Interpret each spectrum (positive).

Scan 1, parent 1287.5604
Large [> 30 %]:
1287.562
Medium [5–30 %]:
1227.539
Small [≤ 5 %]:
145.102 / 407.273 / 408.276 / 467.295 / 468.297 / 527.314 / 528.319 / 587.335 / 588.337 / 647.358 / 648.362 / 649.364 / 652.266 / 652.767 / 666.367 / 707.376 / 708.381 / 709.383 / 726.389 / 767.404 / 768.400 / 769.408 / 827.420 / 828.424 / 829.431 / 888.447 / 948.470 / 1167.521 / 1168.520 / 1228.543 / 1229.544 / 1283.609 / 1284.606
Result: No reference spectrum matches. No formula scored well. Precursor loses C2H4O2 to 1227.539. Low-mass fragments fit 145.102 C11H13+. Retention 412 s.

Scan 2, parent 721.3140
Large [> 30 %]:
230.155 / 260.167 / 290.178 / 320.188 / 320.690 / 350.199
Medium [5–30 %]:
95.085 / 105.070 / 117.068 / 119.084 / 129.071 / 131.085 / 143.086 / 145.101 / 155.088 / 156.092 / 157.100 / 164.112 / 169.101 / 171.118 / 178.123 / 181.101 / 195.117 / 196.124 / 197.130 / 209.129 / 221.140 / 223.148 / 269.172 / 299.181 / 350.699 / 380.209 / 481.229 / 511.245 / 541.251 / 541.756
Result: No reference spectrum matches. No formula scored well. Precursor loses C6H12O6 to 541.251. Low-mass fragments fit 169.101 C13H13+, 145.101 C11H13+, 143.086 C11H11+, 131.085 C10H11+, 105.070 C8H9+, 95.085 C7H11+. Retention 427 s.

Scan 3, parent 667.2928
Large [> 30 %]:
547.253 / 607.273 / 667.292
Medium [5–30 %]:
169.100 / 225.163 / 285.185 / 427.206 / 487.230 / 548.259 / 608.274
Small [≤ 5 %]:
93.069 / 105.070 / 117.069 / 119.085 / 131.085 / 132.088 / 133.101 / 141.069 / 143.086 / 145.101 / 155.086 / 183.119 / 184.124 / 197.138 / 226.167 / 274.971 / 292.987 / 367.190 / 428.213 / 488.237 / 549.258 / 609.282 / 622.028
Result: Likely formula C31H48O14 ([M+Na]+, ion C31H48NaO14+). Confidence 0.74. Retention 408 s.
Peak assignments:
  667.292: precursor
  607.273: C29H44NaO12+ (loss of C2H4O2)
  487.230: C25H36NaO8+ (loss of C6H12O6)
  285.185: C19H25O2+
  225.163: C17H21+
  169.100: C13H13+
  155.086: C12H11+
  145.101: C11H13+
  143.086: C11H11+
  141.069: C11H9+
  133.101: C10H13+
  131.085: C10H11+
  119.085: C9H11+
  117.069: C9H9+
  105.070: C8H9+

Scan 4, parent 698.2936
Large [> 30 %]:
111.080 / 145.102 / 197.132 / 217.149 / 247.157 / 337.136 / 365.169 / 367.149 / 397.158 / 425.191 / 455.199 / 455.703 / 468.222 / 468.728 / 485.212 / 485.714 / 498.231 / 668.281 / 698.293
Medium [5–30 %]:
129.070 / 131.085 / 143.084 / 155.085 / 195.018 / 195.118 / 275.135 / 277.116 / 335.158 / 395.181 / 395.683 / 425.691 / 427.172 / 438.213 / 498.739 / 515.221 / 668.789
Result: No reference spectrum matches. No formula scored well. Low-mass fragments fit 155.085 C12H11+, 145.102 C11H13+, 129.070 C10H9+, 111.080 C7H11O+. Retention 418 s.

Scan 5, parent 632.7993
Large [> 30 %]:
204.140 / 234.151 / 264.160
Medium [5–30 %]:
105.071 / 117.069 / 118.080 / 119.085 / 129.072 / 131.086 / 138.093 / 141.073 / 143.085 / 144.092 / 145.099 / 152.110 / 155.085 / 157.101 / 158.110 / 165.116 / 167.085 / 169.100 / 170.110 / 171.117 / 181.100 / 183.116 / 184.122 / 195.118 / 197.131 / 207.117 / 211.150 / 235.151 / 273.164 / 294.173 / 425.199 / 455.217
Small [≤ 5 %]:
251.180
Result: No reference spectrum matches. No formula scored well. Low-mass fragments fit 171.117 C13H15+, 157.101 C12H13+, 131.086 C10H11+, 119.085 C9H11+, 117.069 C9H9+. Retention 414 s.

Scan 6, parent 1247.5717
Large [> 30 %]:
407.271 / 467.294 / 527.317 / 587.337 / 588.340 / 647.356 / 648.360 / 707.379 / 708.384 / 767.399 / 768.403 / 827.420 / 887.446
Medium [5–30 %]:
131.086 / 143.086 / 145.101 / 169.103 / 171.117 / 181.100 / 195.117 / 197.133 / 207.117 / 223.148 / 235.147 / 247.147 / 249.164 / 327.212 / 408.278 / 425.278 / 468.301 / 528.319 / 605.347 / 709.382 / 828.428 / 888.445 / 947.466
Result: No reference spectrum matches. No formula scored well. Low-mass fragments fit 171.117 C13H15+, 145.101 C11H13+, 143.086 C11H11+, 131.086 C10H11+. Retention 417 s.

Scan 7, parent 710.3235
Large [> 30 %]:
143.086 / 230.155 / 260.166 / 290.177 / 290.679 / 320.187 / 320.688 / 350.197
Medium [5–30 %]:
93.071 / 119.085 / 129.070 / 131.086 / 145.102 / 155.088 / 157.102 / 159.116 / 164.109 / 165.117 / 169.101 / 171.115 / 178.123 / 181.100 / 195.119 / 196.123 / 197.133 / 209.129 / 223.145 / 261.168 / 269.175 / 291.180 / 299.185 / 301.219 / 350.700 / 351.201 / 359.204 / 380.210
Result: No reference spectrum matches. No formula scored well. Low-mass fragments fit 169.101 C13H13+, 159.116 C12H15+, 157.102 C12H13+, 143.086 C11H11+, 131.086 C10H11+, 129.070 C10H9+, 119.085 C9H11+. Retention 426 s.

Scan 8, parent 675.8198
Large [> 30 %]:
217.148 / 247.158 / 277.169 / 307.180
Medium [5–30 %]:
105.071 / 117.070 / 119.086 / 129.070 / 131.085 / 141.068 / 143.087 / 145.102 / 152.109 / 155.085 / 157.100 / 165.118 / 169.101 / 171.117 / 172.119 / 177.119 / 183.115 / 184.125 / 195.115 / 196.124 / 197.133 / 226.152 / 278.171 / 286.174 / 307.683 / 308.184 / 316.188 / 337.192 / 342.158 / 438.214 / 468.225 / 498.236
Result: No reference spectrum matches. No formula scored well. Low-mass fragments fit 171.117 C13H15+, 169.101 C13H13+, 145.102 C11H13+, 129.070 C10H9+, 119.086 C9H11+, 117.070 C9H9+, 105.071 C8H9+. Retention 420 s.

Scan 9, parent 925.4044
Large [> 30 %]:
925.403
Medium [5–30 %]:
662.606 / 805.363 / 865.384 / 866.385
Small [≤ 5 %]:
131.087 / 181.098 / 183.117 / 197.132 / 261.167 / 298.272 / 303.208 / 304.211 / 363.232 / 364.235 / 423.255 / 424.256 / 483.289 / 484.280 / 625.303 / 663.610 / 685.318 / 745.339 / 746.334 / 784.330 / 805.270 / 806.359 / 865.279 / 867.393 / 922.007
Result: Best ion formula, uncertain: C43H66NaO20+. Class: Steroids and steroid derivatives. Confidence 0.88. Retention 433 s.
Peak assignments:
  925.403: precursor
  865.384: C41H62NaO18+ (loss of C2H4O2)
  806.359: C37H58O19+•
  745.339: C37H54NaO14+ (loss of C6H12O6)
  685.318: C35H50NaO12+
  625.303: C26H50NaO15+
  423.255: C27H35O4+
  363.232: C25H31O2+
  197.132: C15H17+
  183.117: C14H15+

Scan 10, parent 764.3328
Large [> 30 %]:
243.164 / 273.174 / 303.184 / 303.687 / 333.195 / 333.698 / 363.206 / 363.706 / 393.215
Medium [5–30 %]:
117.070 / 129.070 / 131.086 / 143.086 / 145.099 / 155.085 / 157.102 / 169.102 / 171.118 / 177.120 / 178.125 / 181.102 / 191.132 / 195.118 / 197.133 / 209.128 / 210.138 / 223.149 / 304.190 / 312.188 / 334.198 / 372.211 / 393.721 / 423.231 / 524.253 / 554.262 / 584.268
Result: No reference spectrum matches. No formula scored well. Low-mass fragments fit 171.118 C13H15+, 157.102 C12H13+, 155.085 C12H11+, 131.086 C10H11+, 129.070 C10H9+, 117.070 C9H9+. Retention 432 s.

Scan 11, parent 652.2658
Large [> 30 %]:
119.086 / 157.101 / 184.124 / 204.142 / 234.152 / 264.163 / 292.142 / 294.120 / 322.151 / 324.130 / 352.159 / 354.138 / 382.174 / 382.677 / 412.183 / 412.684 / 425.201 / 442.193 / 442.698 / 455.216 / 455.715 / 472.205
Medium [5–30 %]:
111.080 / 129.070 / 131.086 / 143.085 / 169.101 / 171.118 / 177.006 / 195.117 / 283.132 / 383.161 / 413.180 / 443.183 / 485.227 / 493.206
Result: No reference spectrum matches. Formula candidates: C32H43N3NaO8S+ (87% of fragment height). Low-mass fragments fit 171.118 C13H15+, 169.101 C13H13+, 157.101 C12H13+, 131.086 C10H11+, 129.070 C10H9+, 119.086 C9H11+. Retention 411 s.

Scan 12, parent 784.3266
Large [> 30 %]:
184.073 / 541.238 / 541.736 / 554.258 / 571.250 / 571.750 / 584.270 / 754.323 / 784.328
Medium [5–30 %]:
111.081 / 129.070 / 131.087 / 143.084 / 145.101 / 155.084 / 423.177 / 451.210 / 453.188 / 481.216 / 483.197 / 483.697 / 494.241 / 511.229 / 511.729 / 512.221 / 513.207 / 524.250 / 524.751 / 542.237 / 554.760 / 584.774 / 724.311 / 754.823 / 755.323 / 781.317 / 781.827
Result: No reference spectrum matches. No formula scored well. Low-mass fragments fit 145.101 C11H13+, 129.070 C10H9+, 111.081 C7H11O+. Retention 430 s.

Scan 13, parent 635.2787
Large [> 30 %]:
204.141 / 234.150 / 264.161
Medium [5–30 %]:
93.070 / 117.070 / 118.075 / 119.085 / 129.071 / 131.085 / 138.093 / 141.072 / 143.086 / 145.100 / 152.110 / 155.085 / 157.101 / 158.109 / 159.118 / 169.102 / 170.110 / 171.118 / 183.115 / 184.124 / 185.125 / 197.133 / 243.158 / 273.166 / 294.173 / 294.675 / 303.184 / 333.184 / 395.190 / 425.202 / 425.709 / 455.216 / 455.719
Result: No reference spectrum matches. No formula scored well. Precursor loses C6H12O6 to 455.216. Low-mass fragments fit 169.102 C13H13+, 157.101 C12H13+, 155.085 C12H11+, 143.086 C11H11+, 131.085 C10H11+, 117.070 C9H9+, 93.070 C7H9+. Retention 414 s.

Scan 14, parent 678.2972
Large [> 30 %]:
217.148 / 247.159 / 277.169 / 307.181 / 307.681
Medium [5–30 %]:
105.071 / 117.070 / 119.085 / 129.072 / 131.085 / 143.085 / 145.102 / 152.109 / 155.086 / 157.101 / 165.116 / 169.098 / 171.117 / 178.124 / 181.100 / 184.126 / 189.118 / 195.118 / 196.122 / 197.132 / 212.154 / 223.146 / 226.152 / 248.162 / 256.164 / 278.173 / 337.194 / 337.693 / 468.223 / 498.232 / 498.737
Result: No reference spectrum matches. No formula scored well. Low-mass fragments fit 171.117 C13H15+, 157.101 C12H13+, 155.086 C12H11+, 131.085 C10H11+, 117.070 C9H9+. Retention 420 s.

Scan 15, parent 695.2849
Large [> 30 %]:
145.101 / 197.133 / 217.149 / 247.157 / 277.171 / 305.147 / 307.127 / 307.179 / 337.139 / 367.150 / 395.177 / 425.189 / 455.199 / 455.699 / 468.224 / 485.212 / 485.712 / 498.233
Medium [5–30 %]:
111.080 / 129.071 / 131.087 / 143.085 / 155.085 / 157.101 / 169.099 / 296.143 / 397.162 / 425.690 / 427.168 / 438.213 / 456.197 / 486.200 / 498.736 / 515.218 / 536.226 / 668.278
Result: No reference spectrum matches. No formula scored well. Low-mass fragments fit 145.101 C11H13+, 143.085 C11H11+, 129.071 C10H9+, 111.080 C7H11O+. Retention 417 s.

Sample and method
Source given for the study: food metagenome
MS platform: maXis
Method: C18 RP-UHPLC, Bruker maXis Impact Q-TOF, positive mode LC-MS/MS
Extract: ethanol
Material: food and beverage
Title: Global Foodomics dataset 3500
Tags: food
Repository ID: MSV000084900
